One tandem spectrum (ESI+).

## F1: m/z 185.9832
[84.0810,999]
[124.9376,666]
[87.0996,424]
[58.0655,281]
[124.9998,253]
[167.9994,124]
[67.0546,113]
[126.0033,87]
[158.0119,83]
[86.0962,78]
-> Likely inorganic or metal-containing ion. This scan alone may not settle the call. Observed at 0.2 min.

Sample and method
Organism: Mus musculus
Acquired on: Q Exactive
Preparation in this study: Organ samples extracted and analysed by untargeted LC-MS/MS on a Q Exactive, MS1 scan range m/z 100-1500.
Sex: female
Material: heart
Study: ABX 3D Mouse Plates 22-28
